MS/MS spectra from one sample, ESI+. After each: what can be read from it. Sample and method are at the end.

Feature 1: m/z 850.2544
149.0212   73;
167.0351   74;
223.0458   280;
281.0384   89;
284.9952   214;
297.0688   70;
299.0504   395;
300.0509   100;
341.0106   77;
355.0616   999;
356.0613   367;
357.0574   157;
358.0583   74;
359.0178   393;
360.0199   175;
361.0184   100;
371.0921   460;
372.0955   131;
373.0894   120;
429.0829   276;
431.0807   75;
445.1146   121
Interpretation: Tentative composition C42H44NO18+. This ion alone may not settle the call. RT 455 s.
Peaks: 445.1146 C25H19NO7+•; 431.0807 C17H19O13+; 429.0829 C21H17O10+; 371.0921 C23H15O5+; 361.0184 C16H9O10+; 356.0613 C14H14NO10+; 223.0458 C7H11O8+

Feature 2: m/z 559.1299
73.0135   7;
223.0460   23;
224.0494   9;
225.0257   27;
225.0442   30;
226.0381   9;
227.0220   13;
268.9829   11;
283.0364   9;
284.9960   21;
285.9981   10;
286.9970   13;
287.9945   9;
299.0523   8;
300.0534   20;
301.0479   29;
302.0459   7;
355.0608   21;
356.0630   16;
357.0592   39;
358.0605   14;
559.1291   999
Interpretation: Tentative composition C26H25ClN6NaO3S+. A better scan would help confirm this. RT 374 s.
Peaks: 559.1291 precursor; 357.0592 C22H13O3S+; 299.0523 C20H11OS+; 223.0460 C6H9ClN6Na+
Structure candidates for C26H25ClN6O3S [M+Na]+, most likely first: N#CCCN(C1CCCC1)S(=O)(=O)c1ccc(Nc2ncc3c(n2)-c2ccc(Cl)cc2NC(=O)C3)cc1 0.08; [C-]#[N+]CCN(C1CCCC1)S(=O)(=O)c1ccc(Nc2ncc3c(n2)-c2ccc(Cl)cc2NC(=O)C3)cc1 0.03; none of these 0.89

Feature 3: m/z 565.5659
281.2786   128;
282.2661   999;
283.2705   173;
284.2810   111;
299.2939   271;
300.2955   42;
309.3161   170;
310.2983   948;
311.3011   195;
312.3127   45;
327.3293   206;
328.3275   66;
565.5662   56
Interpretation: Ranked ion formulas (unconfirmed): C36H73N2O2+ (53% of fragment height). RT 427 s.

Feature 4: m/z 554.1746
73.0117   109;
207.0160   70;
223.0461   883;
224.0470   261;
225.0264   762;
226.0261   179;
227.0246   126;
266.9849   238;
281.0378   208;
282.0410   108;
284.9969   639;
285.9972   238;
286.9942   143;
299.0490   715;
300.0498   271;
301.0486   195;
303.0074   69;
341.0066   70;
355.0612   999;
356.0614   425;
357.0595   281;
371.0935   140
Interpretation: Tentative composition C26H29ClN7O3S+. This ion alone may not settle the call. RT 373 s.
Peaks: 357.0595 C19H16ClNO2S+•; 356.0614 C18H15ClN3OS+; 355.0612 C15H11N6O3S+; 301.0486 C14H10ClN4O2+; 285.9972 C14H7ClN2OS+•; 226.0261 C10H9ClNO3+

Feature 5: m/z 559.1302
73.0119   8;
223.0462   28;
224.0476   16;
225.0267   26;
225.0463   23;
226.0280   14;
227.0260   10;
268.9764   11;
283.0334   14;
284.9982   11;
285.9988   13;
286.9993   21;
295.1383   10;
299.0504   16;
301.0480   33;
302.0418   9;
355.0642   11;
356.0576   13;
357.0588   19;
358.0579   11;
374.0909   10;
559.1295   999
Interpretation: Tentative composition C26H25ClN6NaO3S+. A better scan would help confirm this. RT 371 s.
Peaks: 559.1295 precursor; 357.0588 C22H13O3S+; 302.0418 C11H10ClN5NaO2+; 295.1383 C19H21NS+•; 285.9988 C11H6ClN3NaO3+; 223.0462 C6H9ClN6Na+
Structure candidates for C26H25ClN6O3S [M+Na]+, most likely first: N#CCCN(C1CCCC1)S(=O)(=O)c1ccc(Nc2ncc3c(n2)-c2ccc(Cl)cc2NC(=O)C3)cc1 0.08; [C-]#[N+]CCN(C1CCCC1)S(=O)(=O)c1ccc(Nc2ncc3c(n2)-c2ccc(Cl)cc2NC(=O)C3)cc1 0.03; none of these 0.89

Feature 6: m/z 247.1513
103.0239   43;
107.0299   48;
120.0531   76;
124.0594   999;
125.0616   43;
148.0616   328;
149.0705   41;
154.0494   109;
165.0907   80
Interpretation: Unassigned. RT 395 s.

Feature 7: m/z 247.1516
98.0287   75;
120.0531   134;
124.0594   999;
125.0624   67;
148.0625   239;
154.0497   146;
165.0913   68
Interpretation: Unassigned. RT 398 s.

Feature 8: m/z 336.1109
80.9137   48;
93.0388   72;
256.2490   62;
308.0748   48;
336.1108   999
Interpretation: Tentative composition C17H14N5O3+. A better scan would help confirm this. RT 436 s.

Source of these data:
Mass spectrometer: impact HD
This injection: run type: pooled QC
Dataset: Human Skin Microbiome Isolates
Repository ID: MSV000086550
